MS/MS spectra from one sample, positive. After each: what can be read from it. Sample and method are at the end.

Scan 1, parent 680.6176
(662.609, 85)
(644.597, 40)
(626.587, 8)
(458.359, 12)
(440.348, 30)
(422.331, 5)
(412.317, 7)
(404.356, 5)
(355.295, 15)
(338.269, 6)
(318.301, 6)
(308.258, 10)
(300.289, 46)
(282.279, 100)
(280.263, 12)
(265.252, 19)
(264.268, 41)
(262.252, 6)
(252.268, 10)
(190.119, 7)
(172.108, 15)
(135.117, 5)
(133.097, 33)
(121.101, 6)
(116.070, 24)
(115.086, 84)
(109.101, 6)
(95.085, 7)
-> Probably Cer 42:2;O4, C42H81NO5, as [M+H]+. tR 17.7 min.
Peak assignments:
- 662.609 C42H80NO4+ (loss of H2O)
- 644.597 C42H78NO3+ (loss of 2 H2O)
- 626.587 C42H76NO2+ (loss of 3 H2O)
- 338.269 C20H36NO3+
- 318.301 C18H40NO3+
- 308.258 C19H34NO2+
- 300.289 C18H38NO2+
- 282.279 C18H36NO+
- 280.263 C18H34NO+
- 265.252 C18H33O+
- 264.268 C18H34N+
- 262.252 C18H32N+
- 252.268 C17H34N+
- 135.117 C10H15+
- 121.101 C9H13+
- 116.070 C5H10NO2+
- 109.101 C8H13+
- 95.085 C7H11+

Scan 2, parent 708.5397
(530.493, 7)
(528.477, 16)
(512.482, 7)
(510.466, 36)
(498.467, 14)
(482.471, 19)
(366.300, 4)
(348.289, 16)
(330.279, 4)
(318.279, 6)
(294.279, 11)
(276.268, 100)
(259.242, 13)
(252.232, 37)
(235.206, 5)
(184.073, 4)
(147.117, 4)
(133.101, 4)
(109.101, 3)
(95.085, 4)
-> Tentatively the lipid HexCer 35:4;O2 (C41H73NO8, [M+H]+). tR 17.7 min.
Peak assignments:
- 530.493 C35H64NO2+
- 528.477 C35H62NO2+
- 512.482 C35H62NO+
- 510.466 C35H60NO+
- 498.467 C34H60NO+
- 482.471 C34H60N+
- 348.289 C22H38NO2+
- 330.279 C22H36NO+
- 318.279 C21H36NO+
- 294.279 C19H36NO+
- 276.268 C19H34N+
- 259.242 C19H31+
- 252.232 C16H30NO+
- 235.206 C16H27O+
- 133.101 C10H13+
- 95.085 C7H11+

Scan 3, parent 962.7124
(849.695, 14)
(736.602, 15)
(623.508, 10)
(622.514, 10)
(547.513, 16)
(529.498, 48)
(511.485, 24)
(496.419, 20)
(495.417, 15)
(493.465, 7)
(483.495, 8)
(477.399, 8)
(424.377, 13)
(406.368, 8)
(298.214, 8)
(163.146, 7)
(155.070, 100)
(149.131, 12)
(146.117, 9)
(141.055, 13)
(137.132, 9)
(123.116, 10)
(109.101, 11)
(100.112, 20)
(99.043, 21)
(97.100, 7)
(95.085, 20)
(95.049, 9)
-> Fragments with one fitting formula: 155.070 C8H11O3+, 141.055 C7H9O3+, 137.132 C10H17+, 123.116 C9H15+, 109.101 C8H13+, 100.112 C6H14N+, 97.100 C7H13+, 95.085 C7H11+, 95.049 C6H7O+. tR 17.7 min.

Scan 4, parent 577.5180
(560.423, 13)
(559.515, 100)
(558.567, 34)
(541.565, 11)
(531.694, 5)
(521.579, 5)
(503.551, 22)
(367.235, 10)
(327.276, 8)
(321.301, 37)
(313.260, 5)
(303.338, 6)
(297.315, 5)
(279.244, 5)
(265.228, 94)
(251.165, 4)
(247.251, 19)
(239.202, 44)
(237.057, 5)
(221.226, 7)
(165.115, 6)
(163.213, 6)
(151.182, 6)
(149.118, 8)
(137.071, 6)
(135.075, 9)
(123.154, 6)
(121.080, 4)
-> The ion is C37H69O4+. A better scan would help confirm this. tR 17.7 min.

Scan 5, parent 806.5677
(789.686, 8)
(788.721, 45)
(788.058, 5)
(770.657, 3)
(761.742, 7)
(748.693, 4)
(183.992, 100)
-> Tentative composition C46H81NO8P+. A better scan would help confirm this. tR 17.8 min.
Peak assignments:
- 183.992 C7H5O4P+•

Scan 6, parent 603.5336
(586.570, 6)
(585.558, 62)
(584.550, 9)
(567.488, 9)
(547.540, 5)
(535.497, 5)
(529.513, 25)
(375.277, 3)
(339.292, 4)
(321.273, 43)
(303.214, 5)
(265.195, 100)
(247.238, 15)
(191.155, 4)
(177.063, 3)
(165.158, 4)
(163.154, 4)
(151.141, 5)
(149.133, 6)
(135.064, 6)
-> Tentative composition C39H71O4+. tR 17.8 min.

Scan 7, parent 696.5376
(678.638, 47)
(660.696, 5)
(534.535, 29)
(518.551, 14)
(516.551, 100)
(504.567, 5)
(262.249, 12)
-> Reads as inorganic or metal-containing ion. tR 17.8 min.

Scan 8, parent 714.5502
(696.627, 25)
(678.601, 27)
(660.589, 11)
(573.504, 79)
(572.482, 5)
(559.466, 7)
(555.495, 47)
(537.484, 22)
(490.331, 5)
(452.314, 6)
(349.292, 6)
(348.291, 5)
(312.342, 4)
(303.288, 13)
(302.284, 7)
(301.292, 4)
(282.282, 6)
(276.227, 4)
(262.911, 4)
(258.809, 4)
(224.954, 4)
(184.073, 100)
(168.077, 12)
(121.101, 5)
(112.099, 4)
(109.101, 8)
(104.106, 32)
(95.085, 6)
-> Fragments with one fitting formula: 109.101 C8H13+, 104.106 C5H14NO+, 95.085 C7H11+. tR 17.8 min.

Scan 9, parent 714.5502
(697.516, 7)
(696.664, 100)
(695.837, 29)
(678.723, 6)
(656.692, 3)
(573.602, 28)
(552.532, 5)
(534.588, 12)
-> Tentative composition C40H76NO9+. A better scan would help confirm this. Some main peaks are unassigned, so the spectrum may be mixed. tR 17.8 min.

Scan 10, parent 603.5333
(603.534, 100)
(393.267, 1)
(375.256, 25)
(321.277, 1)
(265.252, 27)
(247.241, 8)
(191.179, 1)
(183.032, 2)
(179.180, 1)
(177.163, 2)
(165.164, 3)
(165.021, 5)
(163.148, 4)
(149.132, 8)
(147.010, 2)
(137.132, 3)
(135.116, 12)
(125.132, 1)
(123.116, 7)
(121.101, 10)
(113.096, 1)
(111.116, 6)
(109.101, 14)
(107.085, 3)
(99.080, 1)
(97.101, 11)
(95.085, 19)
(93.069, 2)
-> Tentative composition C39H71O4+. tR 17.9 min.
Peak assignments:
- 603.534 precursor
- 321.277 C21H37O2+
- 265.252 C18H33O+
- 247.241 C18H31+
- 191.179 C14H23+
- 177.163 C13H21+
- 165.164 C12H21+
- 163.148 C12H19+
- 149.132 C11H17+
- 137.132 C10H17+
- 135.116 C10H15+
- 125.132 C9H17+
- 123.116 C9H15+
- 121.101 C9H13+
- 113.096 C7H13O+
- 111.116 C8H15+
- 109.101 C8H13+
- 107.085 C8H11+
- 99.080 C6H11O+
- 97.101 C7H13+
- 95.085 C7H11+
- 93.069 C7H9+

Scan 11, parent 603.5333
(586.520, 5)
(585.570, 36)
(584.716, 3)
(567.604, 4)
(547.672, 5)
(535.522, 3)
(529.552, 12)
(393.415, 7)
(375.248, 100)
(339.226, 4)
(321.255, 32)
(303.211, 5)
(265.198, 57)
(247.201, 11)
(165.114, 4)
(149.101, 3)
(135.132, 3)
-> Tentative composition C39H71O4+. Some main peaks are unassigned, so the spectrum may be mixed. tR 18.0 min.

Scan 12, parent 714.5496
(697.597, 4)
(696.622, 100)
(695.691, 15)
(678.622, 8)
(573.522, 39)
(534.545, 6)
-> Tentative composition C40H76NO9+. A better scan would help confirm this. Some main peaks are unassigned, so the spectrum may be mixed. tR 18.0 min.

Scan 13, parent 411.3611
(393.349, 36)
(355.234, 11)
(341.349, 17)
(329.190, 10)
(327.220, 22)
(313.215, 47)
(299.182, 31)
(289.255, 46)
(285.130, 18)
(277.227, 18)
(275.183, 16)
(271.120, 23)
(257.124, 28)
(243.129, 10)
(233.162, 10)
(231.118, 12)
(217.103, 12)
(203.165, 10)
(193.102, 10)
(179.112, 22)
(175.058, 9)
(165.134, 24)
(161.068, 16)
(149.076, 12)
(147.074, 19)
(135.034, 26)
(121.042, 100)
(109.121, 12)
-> The ion is C29H47O+. A better scan would help confirm this. Some main peaks are unassigned, so the spectrum may be mixed. tR 18.1 min.

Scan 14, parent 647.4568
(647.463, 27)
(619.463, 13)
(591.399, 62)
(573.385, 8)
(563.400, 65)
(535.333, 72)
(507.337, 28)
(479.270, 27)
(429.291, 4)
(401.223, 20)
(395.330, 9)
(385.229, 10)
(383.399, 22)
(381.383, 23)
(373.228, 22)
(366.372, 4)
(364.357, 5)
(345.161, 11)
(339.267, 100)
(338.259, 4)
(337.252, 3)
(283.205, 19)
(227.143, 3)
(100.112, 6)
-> Tentative composition C42H64O3P+. Class: Benzene and substituted derivatives. tR 18.1 min.
Peak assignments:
- 647.463 precursor
- 535.333 C34H48O3P+
- 479.270 C30H40O3P+
- 401.223 C24H34O3P+
- 345.161 C20H26O3P+
Structure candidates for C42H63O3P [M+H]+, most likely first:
- Irgafos 168, CC(C)(C)c1ccc(OP(Oc2ccc(C(C)(C)C)cc2C(C)(C)C)Oc2ccc(C(C)(C)C)cc2C(C)(C)C)c(C(C)(C)C)c1: 0.24
- tris(3,5-ditert-butylphenyl) phosphite, CC(C)(C)c1cc(OP(Oc2cc(C(C)(C)C)cc(C(C)(C)C)c2)Oc2cc(C(C)(C)C)cc(C(C)(C)C)c2)cc(C(C)(C)C)c1: 0.04
- none of these: 0.72

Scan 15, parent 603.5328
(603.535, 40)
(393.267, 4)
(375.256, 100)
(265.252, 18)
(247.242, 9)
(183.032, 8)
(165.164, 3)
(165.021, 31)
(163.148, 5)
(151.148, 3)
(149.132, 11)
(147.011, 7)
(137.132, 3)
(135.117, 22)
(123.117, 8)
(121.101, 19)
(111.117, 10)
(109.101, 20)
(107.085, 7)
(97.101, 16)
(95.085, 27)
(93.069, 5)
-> Tentative composition C39H71O4+. tR 18.1 min.
Peak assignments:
- 603.535 precursor
- 265.252 C18H33O+
- 247.242 C18H31+
- 163.148 C12H19+
- 149.132 C11H17+
- 135.117 C10H15+
- 123.117 C9H15+
- 121.101 C9H13+
- 111.117 C8H15+
- 109.101 C8H13+
- 107.085 C8H11+
- 97.101 C7H13+
- 95.085 C7H11+
- 93.069 C7H9+

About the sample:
Source given for the study: soil microbial community
MS platform: LTQ Orbitrap Velos Pro
Sample metadata: method: LC-MS/MS positive mode, reversed-phase lipidomics; material: arid grassland soil; treatment: rewetting with water to 19% gravimetric water; time: 10 min after wet-up
Study: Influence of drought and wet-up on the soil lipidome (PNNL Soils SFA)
